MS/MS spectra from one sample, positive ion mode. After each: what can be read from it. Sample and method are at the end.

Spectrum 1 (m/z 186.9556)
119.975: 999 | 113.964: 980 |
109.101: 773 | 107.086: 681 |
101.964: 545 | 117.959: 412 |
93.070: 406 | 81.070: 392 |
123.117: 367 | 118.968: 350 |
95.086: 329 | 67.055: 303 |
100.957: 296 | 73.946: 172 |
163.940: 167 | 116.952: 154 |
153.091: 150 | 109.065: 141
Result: Likely inorganic or metal-containing ion. Retention time: 3.5 min.

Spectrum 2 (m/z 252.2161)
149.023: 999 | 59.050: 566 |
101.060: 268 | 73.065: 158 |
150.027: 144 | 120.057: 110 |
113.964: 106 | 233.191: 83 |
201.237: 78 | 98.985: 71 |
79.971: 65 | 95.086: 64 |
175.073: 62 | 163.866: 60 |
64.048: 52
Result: Unassigned. Retention time: 3.5 min.

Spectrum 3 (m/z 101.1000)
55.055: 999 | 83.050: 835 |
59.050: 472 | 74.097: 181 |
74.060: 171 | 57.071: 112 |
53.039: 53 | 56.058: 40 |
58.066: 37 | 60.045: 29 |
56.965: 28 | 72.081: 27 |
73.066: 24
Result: No annotation. Retention time: 3.5 min.

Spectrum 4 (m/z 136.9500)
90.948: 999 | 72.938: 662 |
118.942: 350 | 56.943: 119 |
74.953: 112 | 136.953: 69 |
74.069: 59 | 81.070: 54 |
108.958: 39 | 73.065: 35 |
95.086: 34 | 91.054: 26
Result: Likely inorganic or metal-containing ion. Retention time: 3.5 min.

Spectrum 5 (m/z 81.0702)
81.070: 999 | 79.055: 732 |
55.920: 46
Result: The ion is C6H9+. A better scan would help confirm this. Retention time: 3.5 min.

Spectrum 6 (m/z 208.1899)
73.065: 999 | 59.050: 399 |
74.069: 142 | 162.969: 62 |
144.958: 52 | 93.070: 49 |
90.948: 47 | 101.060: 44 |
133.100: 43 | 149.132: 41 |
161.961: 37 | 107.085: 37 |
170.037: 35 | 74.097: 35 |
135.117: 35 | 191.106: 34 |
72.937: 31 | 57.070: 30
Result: C10H26NO3+; most likely C10H22O3 as [M+NH4]+. No structure assigned. Likely class: Organooxygen compounds. Retention time: 3.6 min.
Assigned peaks: 101.060 = C5H9O2+ (loss of C5H17NO) | 93.070 = C7H9+ (loss of C3H17NO3) | 73.065 = C4H9O+ (loss of C6H17NO2) | 59.050 = C3H7O+ (loss of C7H19NO2)

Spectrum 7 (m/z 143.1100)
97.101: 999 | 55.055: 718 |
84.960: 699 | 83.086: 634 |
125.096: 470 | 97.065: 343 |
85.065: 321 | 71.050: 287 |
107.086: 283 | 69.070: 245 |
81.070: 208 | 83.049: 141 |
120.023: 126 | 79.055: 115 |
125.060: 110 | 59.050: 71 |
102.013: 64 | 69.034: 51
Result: No annotation. Retention time: 3.6 min.

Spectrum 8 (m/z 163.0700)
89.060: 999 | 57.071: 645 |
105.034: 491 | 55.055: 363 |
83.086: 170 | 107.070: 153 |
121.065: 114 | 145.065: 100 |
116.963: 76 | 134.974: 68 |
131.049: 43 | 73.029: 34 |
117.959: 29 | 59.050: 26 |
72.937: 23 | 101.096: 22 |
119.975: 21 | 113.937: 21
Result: Low-mass fragments fit 107.070 C4H11O3+, 89.060 C4H9O2+. Often a marker: 89.060 (polyethylene glycol unit); isomers are possible. Retention time: 3.6 min.

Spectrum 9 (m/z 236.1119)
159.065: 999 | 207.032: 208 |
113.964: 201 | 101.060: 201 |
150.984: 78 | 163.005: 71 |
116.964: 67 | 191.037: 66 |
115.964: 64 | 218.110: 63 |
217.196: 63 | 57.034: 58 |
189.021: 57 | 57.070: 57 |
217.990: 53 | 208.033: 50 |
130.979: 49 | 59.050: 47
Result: [M+NH4]+ of C9H14O6; best candidate, uncertain: triacetin, CC(=O)OCC(COC(C)=O)OC(C)=O. Retention time: 3.6 min.
Assigned peaks: 159.065 = C7H11O4+ (loss of C2H7NO2) | 101.060 = C5H9O2+ (loss of C4H9NO4) | 59.050 = C3H7O+ (loss of C6H11NO5) | 57.070 = C4H9+ (loss of C5H9NO6) | 57.034 = C3H5O+ (loss of C6H13NO5)
Structure candidates for C9H14O6 [M+NH4]+, most likely first: triacetin, CC(=O)OCC(COC(C)=O)OC(C)=O: 57% | 1,1-diacetyloxypropan-2-yl acetate, CC(=O)OC(C)C(OC(C)=O)OC(C)=O: 8% | not listed: 35%

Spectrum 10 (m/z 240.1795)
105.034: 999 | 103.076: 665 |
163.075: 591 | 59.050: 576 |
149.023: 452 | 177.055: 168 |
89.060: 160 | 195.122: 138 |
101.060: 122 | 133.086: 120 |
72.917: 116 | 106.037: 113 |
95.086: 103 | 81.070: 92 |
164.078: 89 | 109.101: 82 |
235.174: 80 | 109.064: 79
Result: The ion is C10H26NO5+. Retention time: 3.6 min.

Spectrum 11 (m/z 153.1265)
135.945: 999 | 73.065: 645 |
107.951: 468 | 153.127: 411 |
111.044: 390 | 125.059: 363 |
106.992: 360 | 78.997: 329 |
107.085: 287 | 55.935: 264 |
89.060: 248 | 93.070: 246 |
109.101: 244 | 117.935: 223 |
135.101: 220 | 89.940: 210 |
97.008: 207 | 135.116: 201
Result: C10H17O+; most likely C10H16O as [M+H]+. No structure assigned. Much of the strong signal is not assigned to this ion. Retention time: 3.6 min.

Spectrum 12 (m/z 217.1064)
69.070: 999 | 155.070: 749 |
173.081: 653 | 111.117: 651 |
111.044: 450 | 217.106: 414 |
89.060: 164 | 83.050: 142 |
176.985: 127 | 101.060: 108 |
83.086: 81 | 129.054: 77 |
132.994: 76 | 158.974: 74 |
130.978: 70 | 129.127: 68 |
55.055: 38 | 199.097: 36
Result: C10H17O5+; most likely C10H16O5 as [M+H]+. No structure assigned. Retention time: 3.6 min.
Assigned peaks: 217.106 = precursor | 173.081 = C8H13O4+ (loss of C2H4O) | 155.070 = C8H11O3+ (loss of C2H6O2) | 129.127 = C8H17O+ (loss of C2O4) | 129.054 = C6H9O3+ (loss of C4H8O2) | 111.117 = C8H15+ (loss of C2H2O5) | 111.044 = C6H7O2+ (loss of C4H10O3) | 101.060 = C5H9O2+ (loss of C5H8O3) | 89.060 = C4H9O2+ (loss of C6H8O3) | 83.086 = C6H11+ (loss of C4H6O5) | 83.050 = C5H7O+ (loss of C5H10O4) | 69.070 = C5H9+ (loss of C5H8O5)
Structure candidates, most likely first: Lactone G (AA-DEG), O=C1CCCCC(=O)OCCOCCO1 as [M+H]+: 30% | bis(2-hydroxyethyl) hexanedioate, O=C(CCCCC(=O)OCCO)OCCO as [M+H-H2O]+: 10% | 6-[2-(2-hydroxyethoxy)ethoxy]-6-oxohexanoic acid, O=C(O)CCCCC(=O)OCCOCCO as [M+H-H2O]+: 3% | not listed: 57%

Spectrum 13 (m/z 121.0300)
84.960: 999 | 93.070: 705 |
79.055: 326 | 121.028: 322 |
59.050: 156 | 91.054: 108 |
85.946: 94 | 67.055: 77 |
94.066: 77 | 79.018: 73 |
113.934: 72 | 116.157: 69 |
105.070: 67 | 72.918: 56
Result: Tentative composition C7H5O2+. Much of the strong signal is not assigned to this ion. Retention time: 3.6 min.

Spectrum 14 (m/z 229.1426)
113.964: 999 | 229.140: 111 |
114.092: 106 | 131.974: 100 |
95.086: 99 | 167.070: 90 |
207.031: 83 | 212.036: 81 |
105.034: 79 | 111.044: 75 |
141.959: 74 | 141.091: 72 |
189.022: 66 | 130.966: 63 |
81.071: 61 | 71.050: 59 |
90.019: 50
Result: Tentative composition C12H21O4+. A better scan would help confirm this. Much of the strong signal is not assigned to this ion. Retention time: 3.6 min.

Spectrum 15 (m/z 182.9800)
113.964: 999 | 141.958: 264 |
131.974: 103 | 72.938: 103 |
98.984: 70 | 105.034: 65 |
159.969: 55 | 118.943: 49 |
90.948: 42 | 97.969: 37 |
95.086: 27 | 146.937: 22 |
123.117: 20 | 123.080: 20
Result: Likely inorganic or metal-containing ion. Retention time: 3.6 min.

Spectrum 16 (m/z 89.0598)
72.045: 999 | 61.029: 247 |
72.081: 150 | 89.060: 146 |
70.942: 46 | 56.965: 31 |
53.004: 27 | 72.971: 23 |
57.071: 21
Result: The ion is C4H9O2+. A better scan would help confirm this. Much of the strong signal is not assigned to this ion. Retention time: 3.7 min.

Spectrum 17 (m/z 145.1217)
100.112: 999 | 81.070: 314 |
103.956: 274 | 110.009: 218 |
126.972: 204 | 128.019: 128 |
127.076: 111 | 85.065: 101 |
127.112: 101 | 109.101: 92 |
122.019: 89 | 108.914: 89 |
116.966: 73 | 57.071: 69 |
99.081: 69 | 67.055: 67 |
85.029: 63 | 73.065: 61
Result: C8H17O2+; most likely C8H16O2 as [M+H]+. No structure assigned. Much of the strong signal is not assigned to this ion. Retention time: 3.7 min.

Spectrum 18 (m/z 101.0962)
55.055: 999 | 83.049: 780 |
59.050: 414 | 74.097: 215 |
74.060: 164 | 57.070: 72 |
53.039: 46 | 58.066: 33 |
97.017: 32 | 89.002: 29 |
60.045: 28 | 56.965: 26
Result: C6H13O+; most likely C6H12O as [M+H]+. No structure assigned. Retention time: 3.7 min.
Assigned peaks: 59.050 = C3H7O+ (loss of C3H6) | 57.070 = C4H9+ (loss of C2H4O) | 55.055 = C4H7+ (loss of C2H6O) | 53.039 = C4H5+ (loss of C2H8O)
Structure candidates for C6H12O [M+H]+, most likely first: Methyl isobutyl ketone, CC(=O)CC(C)C: 46% | not listed: 54%

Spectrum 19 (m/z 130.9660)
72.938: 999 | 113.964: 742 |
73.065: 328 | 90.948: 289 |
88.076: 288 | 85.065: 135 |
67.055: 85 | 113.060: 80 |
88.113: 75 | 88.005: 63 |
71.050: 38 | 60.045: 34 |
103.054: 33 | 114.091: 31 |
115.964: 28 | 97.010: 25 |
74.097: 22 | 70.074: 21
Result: Likely iron adduct ion: FeC2H5NO2+. Retention time: 3.7 min.

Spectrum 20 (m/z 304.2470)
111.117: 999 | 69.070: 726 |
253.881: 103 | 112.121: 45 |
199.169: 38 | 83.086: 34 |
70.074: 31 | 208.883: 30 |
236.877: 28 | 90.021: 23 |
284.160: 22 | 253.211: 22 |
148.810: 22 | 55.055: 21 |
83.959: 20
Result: [M+NH4]+ of C16H30O4; best candidate, uncertain: 2,2,4-Trimethyl-1,3-pentadienol diisobutyrate, CC(C)C(=O)OCC(C)(C)C(OC(=O)C(C)C)C(C)C. Likely class: Carboxylic acids and derivatives. Retention time: 3.7 min.
Assigned peaks: 111.117 = C8H15+ (loss of C8H19NO4) | 69.070 = C5H9+
Structure candidates for C16H30O4 [M+NH4]+, most likely first: 2,2,4-Trimethyl-1,3-pentadienol diisobutyrate, CC(C)C(=O)OCC(C)(C)C(OC(=O)C(C)C)C(C)C: 65% | (3-butanoyloxy-2,2,4-trimethylpentyl) butanoate, CCCC(=O)OCC(C)(C)C(OC(=O)CCC)C(C)C: 4% | not listed: 31%

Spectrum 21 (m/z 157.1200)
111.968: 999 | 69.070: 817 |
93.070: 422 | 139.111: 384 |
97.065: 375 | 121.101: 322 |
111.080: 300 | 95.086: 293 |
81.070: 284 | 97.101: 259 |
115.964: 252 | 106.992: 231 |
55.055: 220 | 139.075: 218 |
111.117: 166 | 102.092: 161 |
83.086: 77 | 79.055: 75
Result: The ion is C9H17O2+. Retention time: 3.7 min.
Assigned peaks: 139.111 = C9H15O+ (loss of H2O) | 121.101 = C9H13+ (loss of 2 H2O) | 111.117 = C8H15+ (loss of CH2O2) | 111.080 = C7H11O+ (loss of C2H6O) | 97.101 = C7H13+ (loss of C2H4O2) | 97.065 = C6H9O+ (loss of C3H8O) | 95.086 = C7H11+ (loss of C2H6O2) | 93.070 = C7H9+ (loss of C2H8O2) | 83.086 = C6H11+ (loss of C3H6O2) | 81.070 = C6H9+ (loss of C3H8O2) | 79.055 = C6H7+ (loss of C3H10O2) | 69.070 = C5H9+ (loss of C4H8O2) | 55.055 = C4H7+ (loss of C5H10O2)

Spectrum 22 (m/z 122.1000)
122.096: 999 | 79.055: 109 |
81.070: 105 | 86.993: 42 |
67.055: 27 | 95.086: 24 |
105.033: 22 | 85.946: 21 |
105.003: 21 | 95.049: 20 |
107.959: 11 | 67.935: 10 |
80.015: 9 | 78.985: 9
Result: Unknown. Retention time: 3.7 min.

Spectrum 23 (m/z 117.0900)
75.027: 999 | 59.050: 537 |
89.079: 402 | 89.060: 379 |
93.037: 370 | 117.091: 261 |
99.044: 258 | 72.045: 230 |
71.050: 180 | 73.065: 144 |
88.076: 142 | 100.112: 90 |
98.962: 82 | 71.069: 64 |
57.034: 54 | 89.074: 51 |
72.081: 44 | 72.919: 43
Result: The ion is C6H13O2+. Much of the strong signal is not assigned to this ion. Retention time: 3.7 min.

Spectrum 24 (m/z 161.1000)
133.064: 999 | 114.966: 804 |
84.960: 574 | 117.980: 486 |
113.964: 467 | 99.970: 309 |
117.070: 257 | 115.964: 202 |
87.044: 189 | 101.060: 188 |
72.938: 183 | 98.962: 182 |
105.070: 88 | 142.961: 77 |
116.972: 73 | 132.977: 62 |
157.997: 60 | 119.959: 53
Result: Not annotated. Retention time: 3.7 min.

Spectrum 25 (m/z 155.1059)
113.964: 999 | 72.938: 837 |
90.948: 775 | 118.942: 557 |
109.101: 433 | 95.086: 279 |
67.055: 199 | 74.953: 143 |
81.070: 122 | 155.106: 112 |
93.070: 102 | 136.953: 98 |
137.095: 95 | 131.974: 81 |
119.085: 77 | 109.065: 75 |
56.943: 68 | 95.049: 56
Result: C9H15O2+; most likely C9H14O2 as [M+H]+. No structure assigned. Much of the strong signal is not assigned to this ion. Retention time: 3.8 min.

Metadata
The study covers: Bacteria, Fungi
MS platform: Q Exactive Plus
Material: building material coupon swab
Setting: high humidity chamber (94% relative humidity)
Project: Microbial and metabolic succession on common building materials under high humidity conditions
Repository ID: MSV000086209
